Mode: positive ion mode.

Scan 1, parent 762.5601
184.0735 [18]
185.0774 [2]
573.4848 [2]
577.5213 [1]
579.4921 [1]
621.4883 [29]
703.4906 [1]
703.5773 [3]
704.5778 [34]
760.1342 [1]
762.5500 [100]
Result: Ion formula probably C41H81NO9P+. RT 5.8 min.
Assigned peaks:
  184.0735: C5H15NO4P+
  621.4883: C34H70O7P+
  703.4906: C38H72O9P+ loss of C3H9N

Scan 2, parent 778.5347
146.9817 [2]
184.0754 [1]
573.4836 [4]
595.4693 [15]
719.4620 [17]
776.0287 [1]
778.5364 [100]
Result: Ion formula probably C42H78NNaO8P+. Class: Glycerophospholipids. RT 5.8 min.
Assigned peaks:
  146.9817: C2H5NaO4P+
  184.0754: C12H10NO+
  719.4620: C39H69NaO8P+ loss of C3H9N
  778.5364: precursor

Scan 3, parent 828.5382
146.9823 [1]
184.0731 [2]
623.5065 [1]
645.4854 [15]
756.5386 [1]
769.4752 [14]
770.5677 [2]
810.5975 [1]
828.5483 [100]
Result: A weak lead: PC 38:7, C46H78NO8P, [M+Na]+. The selected precursor is its M+2 isotope peak. RT 5.9 min.

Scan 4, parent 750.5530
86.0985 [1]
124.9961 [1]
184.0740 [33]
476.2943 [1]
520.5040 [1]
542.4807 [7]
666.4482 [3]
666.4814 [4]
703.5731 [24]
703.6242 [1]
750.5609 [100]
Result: Likely the lipid SM 37:7;O2 (C42H73N2O6P, [M+NH4]+). RT 5.9 min.
Assigned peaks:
  184.0740: C5H15NO4P+
  666.4814: C40H65N3O3P+ loss of C2H12O3
  750.5609: precursor

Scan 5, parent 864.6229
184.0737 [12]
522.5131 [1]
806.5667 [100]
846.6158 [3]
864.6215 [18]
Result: Ion formula probably C46H88NO13+. The selected precursor is its M+2 isotope peak. RT 6.0 min.

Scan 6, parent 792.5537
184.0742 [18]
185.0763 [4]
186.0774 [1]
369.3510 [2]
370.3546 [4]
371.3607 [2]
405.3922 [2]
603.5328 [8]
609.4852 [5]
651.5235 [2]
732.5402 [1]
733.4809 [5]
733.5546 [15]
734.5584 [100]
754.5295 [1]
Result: Ion formula probably C45H79NO8P+. RT 6.2 min.

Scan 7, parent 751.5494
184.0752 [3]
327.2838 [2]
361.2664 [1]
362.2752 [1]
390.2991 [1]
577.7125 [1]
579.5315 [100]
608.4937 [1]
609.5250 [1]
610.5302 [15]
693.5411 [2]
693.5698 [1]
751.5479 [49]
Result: Ion formula probably C40H80O10P+. RT 6.4 min.

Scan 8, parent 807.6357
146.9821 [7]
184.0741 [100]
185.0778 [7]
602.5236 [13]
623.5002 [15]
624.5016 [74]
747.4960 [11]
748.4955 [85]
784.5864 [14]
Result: A weak lead: SM 42:5;O2, C47H87N2O6P, [M+H]+. RT 6.5 min.
Assigned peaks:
  184.0741: C5H15NO4P+
  624.5016: C36H69N2O4P+•

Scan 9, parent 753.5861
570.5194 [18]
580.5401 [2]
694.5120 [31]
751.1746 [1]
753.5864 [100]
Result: Ion C41H83N2NaO6P+, likely [M+Na]+ of C41H83N2O6P; structure open. RT 6.6 min.
Assigned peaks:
  694.5120: C38H74NNaO6P+ loss of C3H9N
  753.5864: precursor

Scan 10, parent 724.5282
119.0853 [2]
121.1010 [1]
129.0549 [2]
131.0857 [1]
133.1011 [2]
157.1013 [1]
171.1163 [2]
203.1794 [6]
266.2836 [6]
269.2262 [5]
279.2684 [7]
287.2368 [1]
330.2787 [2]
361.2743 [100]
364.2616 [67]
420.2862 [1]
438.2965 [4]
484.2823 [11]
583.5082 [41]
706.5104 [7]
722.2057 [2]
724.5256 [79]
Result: A weak lead: PE O-36:5, C41H74NO7P, [M+H]+. RT 6.7 min.
Assigned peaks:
  203.1794: C15H23+
  266.2836: C18H36N+
  269.2262: C20H29+
  279.2684: C19H35O+
  361.2743: C23H37O3+
  364.2616: C18H39NO4P+
  484.2823: C25H43NO6P+
  583.5082: C39H67O3+
  724.5256: precursor

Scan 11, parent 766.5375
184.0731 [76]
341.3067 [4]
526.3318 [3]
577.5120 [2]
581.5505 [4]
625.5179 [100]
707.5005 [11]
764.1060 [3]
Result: The ion is C43H77NO8P+. RT 6.7 min.

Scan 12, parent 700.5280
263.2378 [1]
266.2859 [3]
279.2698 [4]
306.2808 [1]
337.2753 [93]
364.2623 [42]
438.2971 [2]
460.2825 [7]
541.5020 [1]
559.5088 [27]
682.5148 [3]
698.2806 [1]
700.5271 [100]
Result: A weak lead: PE O-34:3, C39H74NO7P, [M+H]+. RT 6.8 min.
Assigned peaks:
  279.2698: C19H35O+
  337.2753: C21H37O3+
  460.2825: C23H43NO6P+
  559.5088: C37H67O3+
  700.5271: precursor

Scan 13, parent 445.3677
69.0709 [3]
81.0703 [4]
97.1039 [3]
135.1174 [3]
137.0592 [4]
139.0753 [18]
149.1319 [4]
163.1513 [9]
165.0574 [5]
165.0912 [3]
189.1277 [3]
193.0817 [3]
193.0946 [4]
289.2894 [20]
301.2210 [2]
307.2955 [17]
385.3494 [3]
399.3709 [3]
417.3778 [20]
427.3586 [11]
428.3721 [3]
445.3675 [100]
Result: The ion is C29H49O3+. RT 6.9 min.
Assigned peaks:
  69.0709: C5H9+
  81.0703: C6H9+
  135.1174: C10H15+
  137.0592: C8H9O2+
  139.0753: C8H11O2+
  149.1319: C11H17+
  165.0912: C10H13O2+
  189.1277: C13H17O+
  289.2894: C21H37+
  385.3494: C27H45O+ loss of C2H4O2
  427.3586: C29H47O2+ loss of H2O
  445.3675: precursor

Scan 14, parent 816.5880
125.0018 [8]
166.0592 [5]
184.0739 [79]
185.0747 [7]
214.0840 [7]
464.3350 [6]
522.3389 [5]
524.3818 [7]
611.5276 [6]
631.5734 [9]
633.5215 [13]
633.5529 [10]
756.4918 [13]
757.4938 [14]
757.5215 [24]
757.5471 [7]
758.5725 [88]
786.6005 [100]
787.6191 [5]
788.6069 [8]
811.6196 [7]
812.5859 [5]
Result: The ion is C48H83NO7P+. This scan alone may not settle the call. RT 6.9 min.

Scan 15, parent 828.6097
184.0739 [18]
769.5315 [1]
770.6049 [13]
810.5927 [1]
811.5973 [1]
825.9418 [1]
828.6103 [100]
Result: A weak lead: PC 38:3;O, C46H86NO9P, [M+H]+. RT 6.9 min.
Assigned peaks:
  184.0739: C5H15NO4P+
  770.6049: C44H85NO7P+ loss of C2H2O2
  828.6103: precursor

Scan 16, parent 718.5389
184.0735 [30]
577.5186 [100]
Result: Ion formula probably C39H77NO8P+. RT 6.9 min.
Assigned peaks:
  184.0735: C5H15NO4P+
  577.5186: C37H69O4+

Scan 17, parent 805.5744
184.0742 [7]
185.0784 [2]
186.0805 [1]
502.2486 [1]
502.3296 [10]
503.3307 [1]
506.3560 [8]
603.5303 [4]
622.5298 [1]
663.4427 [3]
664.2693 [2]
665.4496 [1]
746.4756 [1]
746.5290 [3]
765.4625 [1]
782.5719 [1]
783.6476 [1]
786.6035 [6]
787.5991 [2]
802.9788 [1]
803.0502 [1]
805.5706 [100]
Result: Ion formula probably C42H82N2O10P+. Another ion of the same compound would help confirm this. RT 7.0 min.

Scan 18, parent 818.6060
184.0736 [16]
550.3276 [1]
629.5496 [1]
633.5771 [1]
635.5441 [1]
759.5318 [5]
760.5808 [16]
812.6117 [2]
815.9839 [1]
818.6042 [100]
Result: Likely the lipid PC O-40:7 (C48H84NO7P, [M+H]+). RT 7.1 min.
Assigned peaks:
  184.0736: C5H15NO4P+
  550.3276: C30H49NO6P+
  629.5496: C41H73O4+
  759.5318: C45H76O7P+ loss of C3H9N
  760.5808: C46H81O6P+•
  818.6042: precursor

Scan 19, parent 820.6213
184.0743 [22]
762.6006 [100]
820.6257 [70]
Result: The ion is C48H87NO7P+. This scan alone may not settle the call. Much of the strong signal is not assigned to this ion. RT 7.2 min.

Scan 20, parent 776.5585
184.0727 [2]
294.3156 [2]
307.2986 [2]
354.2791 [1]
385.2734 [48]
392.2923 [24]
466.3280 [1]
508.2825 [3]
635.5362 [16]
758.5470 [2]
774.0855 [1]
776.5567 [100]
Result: A weak lead: PE O-40:7, C45H78NO7P, [M+H]+. RT 7.2 min.
Assigned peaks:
  307.2986: C21H39O+
  392.2923: C20H43NO4P+
  508.2825: C27H43NO6P+
  776.5567: precursor

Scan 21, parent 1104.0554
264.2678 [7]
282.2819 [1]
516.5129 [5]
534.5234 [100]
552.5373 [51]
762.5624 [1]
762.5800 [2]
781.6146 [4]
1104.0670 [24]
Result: Ion formula probably C70H139N2O6+. Much of the strong signal is not assigned to this ion. RT 7.3 min.

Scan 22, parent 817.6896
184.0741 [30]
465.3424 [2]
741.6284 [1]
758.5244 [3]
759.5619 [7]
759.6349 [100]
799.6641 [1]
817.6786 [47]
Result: Ion formula probably C47H95NO7P+. The selected precursor is its M+1 isotope peak. RT 7.3 min.

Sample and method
Sample origin: Homo sapiens
Study design: Fasted plasma from bipolar disorder patients and healthy controls was profiled by lipidomics after a 7-day diet journaling period. The aim is to find differences in lipid concentrations between bipolar and control subjects while correcting for diet, age, gender and medication.
Sample: clinical group: healthy control; method: positive mode QTOF; material: fasted plasma
Dataset: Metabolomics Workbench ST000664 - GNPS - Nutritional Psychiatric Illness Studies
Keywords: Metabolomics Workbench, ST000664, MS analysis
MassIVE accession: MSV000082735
